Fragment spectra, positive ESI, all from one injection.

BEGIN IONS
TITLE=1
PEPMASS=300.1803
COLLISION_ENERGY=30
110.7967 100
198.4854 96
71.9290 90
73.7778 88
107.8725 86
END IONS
Tentative composition C15H26NO5+. This scan alone may not settle the call. Some main peaks are unassigned, so the spectrum may be mixed. tR 484 s.

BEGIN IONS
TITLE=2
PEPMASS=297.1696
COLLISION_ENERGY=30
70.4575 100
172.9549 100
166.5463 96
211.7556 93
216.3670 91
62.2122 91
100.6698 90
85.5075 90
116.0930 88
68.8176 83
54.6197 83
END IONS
Tentative composition C16H25O5+. Another ion of the same compound would help confirm this. Some main peaks are unassigned, so the spectrum may be mixed. tR 485 s.

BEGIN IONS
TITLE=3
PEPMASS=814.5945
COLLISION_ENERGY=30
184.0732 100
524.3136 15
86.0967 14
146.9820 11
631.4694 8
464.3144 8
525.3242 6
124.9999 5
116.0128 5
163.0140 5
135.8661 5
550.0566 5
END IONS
Tentative composition C45H85NO9P+. Likely class: Glycerophospholipids. The spectrum may be mixed. tR 485 s.
Assigned peaks: 86.0967 C5H12N+; 124.9999 C2H6O4P+; 184.0732 C5H15NO4P+; 631.4694 C35H68O7P+ loss of C10H17NO2

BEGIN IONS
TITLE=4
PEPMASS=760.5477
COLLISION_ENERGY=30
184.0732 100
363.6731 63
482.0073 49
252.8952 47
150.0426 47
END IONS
Tentative composition C41H79NO9P+. tR 485 s.

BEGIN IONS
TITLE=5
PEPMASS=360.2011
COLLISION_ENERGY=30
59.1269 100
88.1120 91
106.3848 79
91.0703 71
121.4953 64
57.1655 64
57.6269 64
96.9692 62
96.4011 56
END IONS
Tentative composition C17H30NO7+. This scan alone may not settle the call. Some main peaks are unassigned, so the spectrum may be mixed. The spectrum may be mixed. tR 487 s.

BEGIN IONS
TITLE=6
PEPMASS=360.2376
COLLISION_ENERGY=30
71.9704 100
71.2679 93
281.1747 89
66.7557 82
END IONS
Tentative composition C18H34NO6+. This scan alone may not settle the call. Some main peaks are unassigned, so the spectrum may be mixed. The spectrum may be mixed. tR 484 s.

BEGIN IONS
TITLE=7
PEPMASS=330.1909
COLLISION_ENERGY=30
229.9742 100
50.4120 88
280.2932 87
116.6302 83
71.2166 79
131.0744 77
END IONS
Tentative composition C16H28NO6+. This scan alone may not settle the call. Some main peaks are unassigned, so the spectrum may be mixed. tR 487 s.

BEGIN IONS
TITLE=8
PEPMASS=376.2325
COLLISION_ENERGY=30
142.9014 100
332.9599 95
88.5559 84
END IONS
Tentative composition C18H34NO7+. This scan alone may not settle the call. Some main peaks are unassigned, so the spectrum may be mixed. tR 483 s.

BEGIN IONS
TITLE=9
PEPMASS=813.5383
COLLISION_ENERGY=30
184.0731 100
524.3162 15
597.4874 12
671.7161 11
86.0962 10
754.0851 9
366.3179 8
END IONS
Tentative composition C43H78N2O10P+. Another ion of the same compound would help confirm this. tR 485 s.
Assigned peaks: 86.0962 C5H12N+; 184.0731 C5H15NO4P+; 597.4874 C39H65O4+

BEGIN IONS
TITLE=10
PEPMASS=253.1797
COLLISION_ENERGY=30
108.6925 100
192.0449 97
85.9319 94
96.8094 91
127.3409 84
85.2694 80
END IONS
Composition C15H25O3+; not identified further. This scan alone may not settle the call. Some main peaks are unassigned, so the spectrum may be mixed. The spectrum may be mixed. tR 487 s.

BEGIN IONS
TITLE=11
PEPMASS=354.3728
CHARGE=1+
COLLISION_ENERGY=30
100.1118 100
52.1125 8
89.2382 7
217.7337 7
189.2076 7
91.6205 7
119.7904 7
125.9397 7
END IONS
Tentative composition C23H48NO+. tR 488 s.
Assigned peaks: 100.1118 C6H14N+

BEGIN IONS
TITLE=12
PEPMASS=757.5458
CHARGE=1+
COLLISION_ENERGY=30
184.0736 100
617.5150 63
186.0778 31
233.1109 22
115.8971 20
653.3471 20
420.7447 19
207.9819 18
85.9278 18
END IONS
Tentative composition C41H78N2O8P+. Another ion of the same compound would help confirm this. tR 484 s.
Assigned peaks: 184.0736 C5H15NO4P+

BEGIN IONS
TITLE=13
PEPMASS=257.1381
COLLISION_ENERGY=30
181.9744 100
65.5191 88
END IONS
Tentative composition C13H21O5+. Another ion of the same compound would help confirm this. Some main peaks are unassigned, so the spectrum may be mixed. tR 487 s.

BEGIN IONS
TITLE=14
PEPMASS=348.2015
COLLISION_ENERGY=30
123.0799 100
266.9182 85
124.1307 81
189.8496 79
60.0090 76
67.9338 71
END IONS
Tentative composition C16H30NO7+. Another ion of the same compound would help confirm this. Some main peaks are unassigned, so the spectrum may be mixed. tR 487 s.

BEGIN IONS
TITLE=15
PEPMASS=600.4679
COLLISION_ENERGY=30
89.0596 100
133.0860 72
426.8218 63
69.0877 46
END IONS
[M+NH4]+ of C30H62O10; a weak lead is Polidocanol, CCCCCCCCCCCCOCCOCCOCCOCCOCCOCCOCCOCCOCCO or something close to it. Likely class: Organooxygen compounds. tR 485 s.
Assigned peaks: 89.0596 C4H9O2+; 133.0860 C6H13O3+
Ranked candidates for C30H62O10 [M+NH4]+: Polidocanol, CCCCCCCCCCCCOCCOCCOCCOCCOCCOCCOCCOCCOCCO 0.32; CCCCCCOCCOCCOCCOCCOCCOCCOCCOCCOCCOCCCCCC 0.12; CCCCCCCOCCOCCOCCOCCOCCOCCOCCOCCOCCOCCCCC 0.08; not listed 0.48

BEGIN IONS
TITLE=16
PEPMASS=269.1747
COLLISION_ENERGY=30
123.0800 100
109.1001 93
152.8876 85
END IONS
Tentative composition C15H25O4+. This scan alone may not settle the call. The spectrum may be mixed. tR 486 s.
Assigned peaks: 109.1001 C8H13+ loss of C7H12O4; 123.0800 C8H11O+ loss of C7H14O3

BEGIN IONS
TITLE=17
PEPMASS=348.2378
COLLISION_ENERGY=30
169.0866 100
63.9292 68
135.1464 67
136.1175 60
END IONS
Tentative composition C17H34NO6+. Another ion of the same compound would help confirm this. Some main peaks are unassigned, so the spectrum may be mixed. The spectrum may be mixed. tR 485 s.

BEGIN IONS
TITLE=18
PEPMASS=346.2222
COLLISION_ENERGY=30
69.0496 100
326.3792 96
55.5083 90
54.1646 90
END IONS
Tentative composition C17H32NO6+. This scan alone may not settle the call. Some main peaks are unassigned, so the spectrum may be mixed. tR 485 s.

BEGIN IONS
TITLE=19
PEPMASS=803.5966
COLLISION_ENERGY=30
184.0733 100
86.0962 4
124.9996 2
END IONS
Probably PC 36:2;O, C44H84NO9P, as [M+H]+. What was isolated is the M+1 isotope of that ion. tR 483 s.

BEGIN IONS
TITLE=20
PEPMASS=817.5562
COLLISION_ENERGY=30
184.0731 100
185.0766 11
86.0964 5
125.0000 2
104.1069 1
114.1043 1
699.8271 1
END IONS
Tentative composition C47H79NO8P+. tR 483 s.

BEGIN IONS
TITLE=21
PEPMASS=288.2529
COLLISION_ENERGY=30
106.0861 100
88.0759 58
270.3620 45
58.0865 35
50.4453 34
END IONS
C16H34NO3+; most likely C16H33NO3 as [M+H]+. No structure assigned. The spectrum may be mixed. tR 486 s.
Assigned peaks: 88.0759 C4H10NO+; 106.0861 C4H12NO2+ loss of C12H22O
Ranked candidates for C16H33NO3 [M+H]+: Lauryl diethanolamide, CCCCCCCCCCCC(=O)N(CCO)CCO 0.32; not listed 0.68

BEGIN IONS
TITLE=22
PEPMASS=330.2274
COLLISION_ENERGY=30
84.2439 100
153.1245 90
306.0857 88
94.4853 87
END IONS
Tentative composition C17H32NO5+. This scan alone may not settle the call. Some main peaks are unassigned, so the spectrum may be mixed. The spectrum may be mixed. tR 484 s.

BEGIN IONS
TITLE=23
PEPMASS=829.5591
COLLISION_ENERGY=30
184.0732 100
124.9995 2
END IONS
A weak lead: PC 40:9, C48H78NO8P, [M+H]+. What was isolated is the M+1 isotope of that ion. tR 483 s.

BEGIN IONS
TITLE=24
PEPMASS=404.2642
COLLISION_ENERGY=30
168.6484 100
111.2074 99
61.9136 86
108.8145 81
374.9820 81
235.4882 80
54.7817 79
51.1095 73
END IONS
Tentative composition C20H38NO7+. Another ion of the same compound would help confirm this. Some main peaks are unassigned, so the spectrum may be mixed. tR 485 s.

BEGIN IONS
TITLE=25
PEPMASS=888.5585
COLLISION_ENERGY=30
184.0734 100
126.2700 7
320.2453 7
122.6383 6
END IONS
Tentative composition C46H83NO13P+. This scan alone may not settle the call. tR 484 s.
Assigned peaks: 184.0734 C5H15NO4P+

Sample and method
Species: Caenorhabditis elegans
Instrument: Thermo Orbitrap ID-X Tribrid
Genotype: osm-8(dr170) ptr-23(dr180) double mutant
Method: positive mode lipidomics, C18
Material: whole worms (day 1 adults)
Medium: NGM plates with OP50, 51 mM NaCl
Time: day 1 adult
This injection: sample source: C.Elegans tissue
Project: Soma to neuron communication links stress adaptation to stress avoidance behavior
